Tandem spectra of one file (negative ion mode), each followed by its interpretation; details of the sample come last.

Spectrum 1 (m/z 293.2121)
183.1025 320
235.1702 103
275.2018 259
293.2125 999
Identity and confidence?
Tentatively the lipid FA 18:3;O (C18H30O3, [M-H]-).
Annotated peaks: 183.1025 C10H15O3- loss of C8H14; 235.1702 C15H23O2- loss of C3H6O; 275.2018 C18H27O2- loss of H2O; 293.2125 C18H29O3- (precursor)

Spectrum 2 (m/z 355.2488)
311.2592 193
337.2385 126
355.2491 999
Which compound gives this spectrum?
C20H35O5-; most likely C20H36O5 as [M-H]-. No structure assigned.
Annotated peaks: 311.2592 C19H35O3- loss of CO2; 337.2385 C20H33O4- loss of H2O; 355.2491 C20H35O5- (precursor)

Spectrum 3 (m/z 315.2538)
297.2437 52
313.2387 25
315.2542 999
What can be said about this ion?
The ion is C18H35O4-. Likely class: Fatty Acyls. Possibly formed in the source.
Annotated peaks: 297.2437 C18H33O3- loss of H2O; 315.2542 C18H35O4- (precursor)

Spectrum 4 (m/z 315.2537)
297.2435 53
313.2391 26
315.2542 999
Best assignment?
The ion is C18H35O4-. Likely class: Fatty Acyls. Possibly formed in the source.
Annotated peaks: 297.2435 C18H33O3- loss of H2O; 315.2542 C18H35O4- (precursor)

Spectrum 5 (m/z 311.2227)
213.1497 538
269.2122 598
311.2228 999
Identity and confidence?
C18H31O4-; most likely C18H32O4 as [M-H]-. No structure assigned.
Annotated peaks: 213.1497 C12H21O3- loss of C6H10O; 269.2122 C16H29O3- loss of C2H2O; 311.2228 C18H31O4- (precursor)

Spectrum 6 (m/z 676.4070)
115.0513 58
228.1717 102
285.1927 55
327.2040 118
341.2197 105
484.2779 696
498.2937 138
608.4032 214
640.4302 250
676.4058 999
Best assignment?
Mass differences fit HCl to 640.4302. Fragments with one fitting formula: 115.0513 C4H7N2O2-.

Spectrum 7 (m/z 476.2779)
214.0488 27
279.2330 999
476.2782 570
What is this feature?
C23H43NO7P-; most likely C23H44NO7P as [M-H]-. No structure assigned. Likely class: Glycerophospholipids.
Annotated peaks: 279.2330 C18H31O2- loss of C5H12NO5P; 476.2782 C23H43NO7P- (precursor)

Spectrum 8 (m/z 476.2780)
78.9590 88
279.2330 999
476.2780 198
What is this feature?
C23H43NO7P-; most likely C23H44NO7P as [M-H]-. No structure assigned. Likely class: Glycerophospholipids.
Annotated peaks: 78.9590 O3P-; 279.2330 C18H31O2- loss of C5H12NO5P; 476.2780 C23H43NO7P- (precursor)

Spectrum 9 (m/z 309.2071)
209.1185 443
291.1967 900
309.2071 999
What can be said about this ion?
C18H29O4-; most likely C18H30O4 as [M-H]-. No structure assigned. Likely class: Fatty Acyls. This scan alone may not settle the call.
Annotated peaks: 209.1185 C12H17O3- loss of C6H12O; 291.1967 C18H27O3- loss of H2O; 309.2071 C18H29O4- (precursor)

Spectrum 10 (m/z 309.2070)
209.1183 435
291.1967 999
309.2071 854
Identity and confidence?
C18H29O4-; most likely C18H30O4 as [M-H]-. No structure assigned. Likely class: Fatty Acyls. This scan alone may not settle the call.
Annotated peaks: 209.1183 C12H17O3- loss of C6H12O; 291.1967 C18H27O3- loss of H2O; 309.2071 C18H29O4- (precursor)

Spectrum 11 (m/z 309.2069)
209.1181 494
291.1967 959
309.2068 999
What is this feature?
C18H29O4-; most likely C18H30O4 as [M-H]-. No structure assigned. Likely class: Fatty Acyls. This scan alone may not settle the call.
Annotated peaks: 209.1181 C12H17O3- loss of C6H12O; 291.1967 C18H27O3- loss of H2O; 309.2068 C18H29O4- (precursor)

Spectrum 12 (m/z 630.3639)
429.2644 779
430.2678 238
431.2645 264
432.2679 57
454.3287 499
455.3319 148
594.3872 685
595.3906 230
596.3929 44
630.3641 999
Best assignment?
C30H53ClN5O7-; most likely C30H53N5O7 as [M+Cl]-. No structure assigned. This scan alone may not settle the call.
Ranked candidates for C30H53N5O7 [M+Cl]-: emericellamide C, CCCCCCCC1OC(=O)C(C)NC(=O)C(C)NC(=O)C(CC(C)C)NC(=O)C(C(C)C)NC(=O)CNC(=O)C1C (8%); emericellamide D, CCCCCCC(C)C1CC(=O)NCC(=O)NC(C(C)C)C(=O)NC(CC(C)C)C(=O)NC(C)C(=O)NC(C)C(=O)O1 (5%); none of these (87%)
Annotated peaks: 429.2644 C21H38ClN4O3-; 431.2645 C17H40ClN4O6- loss of C13H13NO; 454.3287 C24H44N3O5- loss of C6H9ClN2O2; 594.3872 C30H52N5O7- loss of HCl; 630.3641 C30H53ClN5O7- (precursor)

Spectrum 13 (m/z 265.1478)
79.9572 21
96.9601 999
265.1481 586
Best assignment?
Likely Dodecyl sulfate, CCCCCCCCCCCCOS(=O)(=O)O or a close isomer (C12H26O4S, [M-H]-).
Ranked candidates for C12H26O4S [M-H]-: Dodecyl sulfate, CCCCCCCCCCCCOS(=O)(=O)O (71%); none of these (29%)
Annotated peaks: 96.9601 HO4S- loss of C12H24; 265.1481 C12H25O4S- (precursor)

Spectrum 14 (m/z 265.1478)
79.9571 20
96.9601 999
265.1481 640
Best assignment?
Likely Dodecyl sulfate, CCCCCCCCCCCCOS(=O)(=O)O or a close isomer (C12H26O4S, [M-H]-).
Ranked candidates for C12H26O4S [M-H]-: Dodecyl sulfate, CCCCCCCCCCCCOS(=O)(=O)O (71%); none of these (29%)
Annotated peaks: 96.9601 HO4S- loss of C12H24; 265.1481 C12H25O4S- (precursor)

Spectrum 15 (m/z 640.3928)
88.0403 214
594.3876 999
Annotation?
Ion formula probably C31H54N5O9-.
Annotated peaks: 88.0403 C3H6NO2-; 594.3876 C30H52N5O7- loss of CH2O2

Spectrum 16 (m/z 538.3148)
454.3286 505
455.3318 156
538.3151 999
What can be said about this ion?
Ion formula probably C25H49NO9P-.

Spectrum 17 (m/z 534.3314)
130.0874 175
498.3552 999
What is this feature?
Ion formula probably C26H49ClN3O6-.
Annotated peaks: 130.0874 C6H12NO2-; 498.3552 C26H48N3O6- loss of HCl

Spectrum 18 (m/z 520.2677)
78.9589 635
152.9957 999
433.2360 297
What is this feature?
Tentatively the lipid LPS 18:2 (C24H44NO9P, [M-H]-).
Annotated peaks: 78.9589 O3P-; 152.9957 C3H6O5P-; 433.2360 C21H38O7P- loss of C3H5NO2

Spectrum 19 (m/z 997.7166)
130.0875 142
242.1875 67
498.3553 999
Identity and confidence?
The ion is C52H97N6O12-. Another ion of the same compound would help confirm this.
Annotated peaks: 130.0875 C6H12NO2-; 242.1875 C12H24N3O2-; 498.3553 C26H48N3O6-
